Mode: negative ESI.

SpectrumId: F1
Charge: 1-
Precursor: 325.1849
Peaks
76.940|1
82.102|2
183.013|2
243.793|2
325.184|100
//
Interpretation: Best ion formula, uncertain: C18H29O3S-.

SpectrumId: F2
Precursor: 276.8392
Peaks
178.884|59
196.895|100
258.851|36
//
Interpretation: Likely inorganic or metal-containing ion.

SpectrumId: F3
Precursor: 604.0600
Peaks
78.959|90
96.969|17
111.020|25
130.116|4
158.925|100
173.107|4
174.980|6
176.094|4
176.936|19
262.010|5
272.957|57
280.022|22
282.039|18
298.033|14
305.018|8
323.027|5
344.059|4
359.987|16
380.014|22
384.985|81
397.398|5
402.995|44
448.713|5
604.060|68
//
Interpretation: Likely formula C17H25N3O17P2 ([M-H]-, ion C17H24N3O17P2-). Likely class: Pyrimidine nucleotides.
Ranked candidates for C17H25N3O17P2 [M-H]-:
0.20 CC(=O)NC1C(OP(=O)(O)OP(=O)(O)OCC2OC(n3ccc(=O)[nH]c3=O)C(O)C2O)OC(CO)C(=O)C1O (in silico)
0.80 none of these
Fragment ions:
m/z 604.060 C17H24N3O17P2- precursor
m/z 384.985 C9H11N2O11P2-
m/z 305.018 C9H10N2O8P-
m/z 298.033 C8H13NO9P-
m/z 282.039 C8H13NO8P-
m/z 176.094 C7H14NO4-
m/z 174.980 C5H4O5P-
m/z 111.020 C4H3N2O2-
m/z 96.969 H2O4P-
m/z 78.959 O3P-

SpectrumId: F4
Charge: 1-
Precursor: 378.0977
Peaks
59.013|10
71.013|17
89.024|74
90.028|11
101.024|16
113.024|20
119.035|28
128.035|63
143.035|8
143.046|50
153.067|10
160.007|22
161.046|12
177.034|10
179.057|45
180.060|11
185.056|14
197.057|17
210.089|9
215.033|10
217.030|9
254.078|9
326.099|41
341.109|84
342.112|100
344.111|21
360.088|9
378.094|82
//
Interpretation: Formula: undetermined. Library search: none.

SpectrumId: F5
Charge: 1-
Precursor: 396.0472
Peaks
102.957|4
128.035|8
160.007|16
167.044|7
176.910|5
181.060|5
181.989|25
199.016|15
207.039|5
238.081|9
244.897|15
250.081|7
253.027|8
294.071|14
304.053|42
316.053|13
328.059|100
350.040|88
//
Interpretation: Losses from the precursor: CH2O2 to 350.040. Ranked ion formulas (unconfirmed): C16H12F2N3O5S-, score 0.23. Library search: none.

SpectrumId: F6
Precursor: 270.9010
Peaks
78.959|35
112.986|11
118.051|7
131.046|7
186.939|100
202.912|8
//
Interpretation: Likely inorganic or metal-containing ion.

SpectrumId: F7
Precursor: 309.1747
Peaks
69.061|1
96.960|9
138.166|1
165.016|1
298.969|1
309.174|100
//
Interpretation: Ranked ion formulas (unconfirmed): C14H29O5S-, score 0.22. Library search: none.

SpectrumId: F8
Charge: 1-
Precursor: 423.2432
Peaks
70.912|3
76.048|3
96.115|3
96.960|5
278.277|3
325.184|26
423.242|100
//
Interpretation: Ranked ion formulas (unconfirmed): C20H39O7S-, score 0.49. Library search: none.

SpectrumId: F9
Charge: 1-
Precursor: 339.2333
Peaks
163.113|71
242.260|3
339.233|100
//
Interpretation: Tentatively 2,2`-Methylenebis(6-tert-butyl-p-cresol), Cc1cc(Cc2cc(C)cc(C(C)(C)C)c2O)c(O)c(C(C)(C)C)c1 (C23H32O2, [M-H]-). Likely class: Benzene and substituted derivatives.
Ranked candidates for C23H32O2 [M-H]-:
0.55 2,2`-Methylenebis(6-tert-butyl-p-cresol), Cc1cc(Cc2cc(C)cc(C(C)(C)C)c2O)c(O)c(C(C)(C)C)c1
0.07 Cc1cc(O)c(C(C)(C)C)cc1Cc1cc(C(C)(C)C)c(O)cc1C
0.06 Cc1ccc(Cc2ccc(C)c(C(C)(C)C)c2O)c(O)c1C(C)(C)C
0.32 none of these
Fragment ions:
m/z 339.233 C23H31O2- precursor
m/z 163.113 C11H15O-

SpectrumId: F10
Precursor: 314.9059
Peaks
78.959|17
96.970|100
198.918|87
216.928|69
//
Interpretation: Likely inorganic or metal-containing ion.

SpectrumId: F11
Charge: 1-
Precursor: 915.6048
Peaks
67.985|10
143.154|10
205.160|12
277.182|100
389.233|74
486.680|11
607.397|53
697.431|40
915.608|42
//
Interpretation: Tentatively CC(C)(C)c1cc(CCC(=O)OCC(CO)(COC(=O)CCc2cc(C(C)(C)C)c(O)c(C(C)(C)C)c2)COC(=O)CCc2cc(C(C)(C)C)c(O)c(C(C)(C)C)c2)cc(C(C)(C)C)c1O (C56H84O10, [M-H]-). Likely class: Benzene and substituted derivatives.
Ranked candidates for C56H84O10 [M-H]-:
0.60 CC(C)(C)c1cc(CCC(=O)OCC(CO)(COC(=O)CCc2cc(C(C)(C)C)c(O)c(C(C)(C)C)c2)COC(=O)CCc2cc(C(C)(C)C)c(O)c(C(C)(C)C)c2)cc(C(C)(C)C)c1O
0.40 none of these
Fragment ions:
m/z 915.608 C56H83O10- precursor
m/z 697.431 C41H61O9-
m/z 389.233 C23H33O5-
m/z 277.182 C17H25O3-
m/z 205.160 C14H21O-

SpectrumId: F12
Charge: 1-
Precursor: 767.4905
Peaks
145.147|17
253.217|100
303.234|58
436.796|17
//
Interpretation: Likely formula C42H73O10P ([M-H]-, ion C42H72O10P-). Likely class: Glycerophospholipids.
Fragment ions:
m/z 303.234 C20H31O2-
m/z 253.217 C16H29O2-

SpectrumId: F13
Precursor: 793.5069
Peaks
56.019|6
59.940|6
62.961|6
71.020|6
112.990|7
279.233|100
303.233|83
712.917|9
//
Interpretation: Best ion formula, uncertain: C44H74O10P-.
Fragment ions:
m/z 303.233 C20H31O2-
m/z 279.233 C18H31O2-

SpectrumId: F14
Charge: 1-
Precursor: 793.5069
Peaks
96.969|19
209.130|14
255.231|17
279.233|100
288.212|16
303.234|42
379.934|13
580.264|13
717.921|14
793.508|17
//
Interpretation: Best ion formula, uncertain: C44H74O10P-.
Fragment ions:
m/z 793.508 C44H74O10P- precursor
m/z 279.233 C18H31O2-
m/z 209.130 C9H22O3P-
m/z 96.969 H2O4P-

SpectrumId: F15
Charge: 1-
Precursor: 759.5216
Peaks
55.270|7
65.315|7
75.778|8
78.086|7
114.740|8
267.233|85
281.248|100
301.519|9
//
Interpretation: Likely formula C41H77O10P ([M-H]-, ion C41H76O10P-). Likely class: Glycerophospholipids.
Fragment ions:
m/z 281.248 C18H33O2-
m/z 267.233 C17H31O2-

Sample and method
Sample origin: Homo sapiens
Mass spectrometer: Thermo Q Exactive Orbitrap
Extract: butanol-methanol (1:1)
Method: negative polarity, reversed-phase C18
Material: LNCaP AI cells
Strain: LNCaP AI
This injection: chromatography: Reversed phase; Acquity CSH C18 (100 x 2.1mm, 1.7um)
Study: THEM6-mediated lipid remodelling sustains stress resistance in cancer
